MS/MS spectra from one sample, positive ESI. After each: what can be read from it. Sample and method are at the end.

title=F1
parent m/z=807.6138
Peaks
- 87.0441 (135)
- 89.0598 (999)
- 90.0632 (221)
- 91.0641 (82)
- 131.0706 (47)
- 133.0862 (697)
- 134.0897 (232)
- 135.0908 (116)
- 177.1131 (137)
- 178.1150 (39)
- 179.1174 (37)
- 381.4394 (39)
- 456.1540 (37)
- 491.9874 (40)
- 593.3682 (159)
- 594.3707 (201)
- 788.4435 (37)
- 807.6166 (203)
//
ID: Fragments with one fitting formula: 135.0908 C8H11N2+, 89.0598 C4H9O2+, 87.0441 C4H7O2+. Possible markers: 89.0598 (polyethylene glycol unit). It comes off at 677 s.

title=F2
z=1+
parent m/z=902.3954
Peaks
- 119.0852 (965) (C9H11+)
- 377.0560 (135)
- 455.1043 (45)
- 495.1294 (65)
- 531.1319 (41) (C26H29O8P2+)
- 571.1646 (194)
- 611.1989 (80)
- 649.2105 (286)
- 689.2432 (386) (C38H43O8P2+)
- 729.2711 (62) (C41H47O8P2+)
- 767.2896 (402) (C44H49O8P2+)
- 807.3208 (332) (C47H53O8P2+ (loss of C6H9N))
- 885.3671 (999) (C53H59O8P2+ (loss of NH3))
//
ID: Ion formula probably C53H62NO8P2+. It comes off at 688 s.
Chance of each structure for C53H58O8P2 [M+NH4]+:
CC(C)(c1ccccc1)c1ccc(OP2(=O)OCC3(CO2)COP(=O)(Oc2ccc(C(C)(C)c4ccccc4)cc2C(C)(C)c2ccccc2)OC3)c(C(C)(C)c2ccccc2)c1 (0.46)
something else (0.54)

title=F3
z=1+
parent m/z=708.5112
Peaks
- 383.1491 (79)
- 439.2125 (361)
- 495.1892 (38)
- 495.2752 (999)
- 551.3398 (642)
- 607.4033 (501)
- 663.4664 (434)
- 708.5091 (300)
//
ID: Ranked ion formulas (unconfirmed): C46H66N3O3+, score 0.10. It comes off at 689 s.

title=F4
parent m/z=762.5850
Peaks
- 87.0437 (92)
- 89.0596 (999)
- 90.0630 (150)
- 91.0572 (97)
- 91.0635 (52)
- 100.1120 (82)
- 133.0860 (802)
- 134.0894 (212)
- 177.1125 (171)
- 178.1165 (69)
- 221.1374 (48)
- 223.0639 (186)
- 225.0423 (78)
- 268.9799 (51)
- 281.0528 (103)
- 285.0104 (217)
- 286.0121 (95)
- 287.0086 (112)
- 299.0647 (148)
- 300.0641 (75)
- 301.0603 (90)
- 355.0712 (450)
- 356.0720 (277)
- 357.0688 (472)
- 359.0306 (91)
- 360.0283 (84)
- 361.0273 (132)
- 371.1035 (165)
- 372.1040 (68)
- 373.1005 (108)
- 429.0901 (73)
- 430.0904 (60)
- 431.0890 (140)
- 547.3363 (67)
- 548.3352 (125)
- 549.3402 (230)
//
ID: Fragments with one fitting formula: 100.1120 C6H14N+, 89.0596 C4H9O2+, 87.0437 C4H7O2+. Possible markers: 89.0596 (polyethylene glycol unit). It comes off at 692 s.

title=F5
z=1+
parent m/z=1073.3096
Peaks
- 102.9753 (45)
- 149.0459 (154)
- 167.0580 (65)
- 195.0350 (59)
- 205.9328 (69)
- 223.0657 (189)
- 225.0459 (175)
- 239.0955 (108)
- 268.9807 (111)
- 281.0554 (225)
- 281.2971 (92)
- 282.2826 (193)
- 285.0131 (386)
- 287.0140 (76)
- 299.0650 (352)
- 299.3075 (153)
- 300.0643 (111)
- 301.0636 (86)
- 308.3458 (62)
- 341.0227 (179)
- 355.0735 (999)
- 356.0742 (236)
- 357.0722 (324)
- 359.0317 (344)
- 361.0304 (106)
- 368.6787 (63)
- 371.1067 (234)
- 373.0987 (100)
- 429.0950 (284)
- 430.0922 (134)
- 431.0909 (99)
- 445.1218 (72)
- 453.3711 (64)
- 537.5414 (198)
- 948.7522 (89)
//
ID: Likely siloxane background ion. It comes off at 706 s.

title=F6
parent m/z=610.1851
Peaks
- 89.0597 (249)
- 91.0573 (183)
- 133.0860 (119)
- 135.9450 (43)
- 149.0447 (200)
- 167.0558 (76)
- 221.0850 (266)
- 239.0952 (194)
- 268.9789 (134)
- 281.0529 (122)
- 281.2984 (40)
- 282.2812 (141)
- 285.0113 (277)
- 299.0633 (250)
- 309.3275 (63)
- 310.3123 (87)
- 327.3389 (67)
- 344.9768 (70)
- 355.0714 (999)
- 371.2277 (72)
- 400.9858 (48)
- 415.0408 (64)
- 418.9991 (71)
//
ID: Fragments with one fitting formula: 89.0597 C4H9O2+. Possible markers: 89.0597 (polyethylene glycol unit). It comes off at 707 s.

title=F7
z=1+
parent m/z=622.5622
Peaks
- 85.1009 (53) (C6H13+)
- 89.0596 (999)
- 95.8971 (49)
- 107.0698 (53) (C4H11O3+)
- 133.0861 (564)
- 177.1127 (125)
- 195.1238 (102)
- 239.1497 (129) (C10H23O6+)
- 283.1767 (453)
- 347.7343 (57)
//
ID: Ion formula probably C35H76NO7+. It comes off at 708 s.
Chance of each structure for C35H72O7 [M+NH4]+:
CCCCCCCCCCCCCOCCOCCOCCOCCOCCOCCOCCCCCCCCCC (0.15)
CCCCCCCCCCCCCCCCCCCCCCCOCCOCCOCCOCCOCCOCCO (in silico) (0.09)
something else (0.76)

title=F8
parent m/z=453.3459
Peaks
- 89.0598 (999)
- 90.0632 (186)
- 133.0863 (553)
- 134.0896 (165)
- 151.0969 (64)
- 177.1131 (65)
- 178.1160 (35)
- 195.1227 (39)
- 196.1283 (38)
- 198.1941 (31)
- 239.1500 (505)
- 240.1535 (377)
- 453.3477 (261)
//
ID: Fragments with one fitting formula: 89.0598 C4H9O2+. Possible markers: 89.0598 (polyethylene glycol unit). It comes off at 718 s.

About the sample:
MS platform: Orbitrap ID-X
Method: Orbitrap ID-X LC-MS/MS
Run type: standard
Data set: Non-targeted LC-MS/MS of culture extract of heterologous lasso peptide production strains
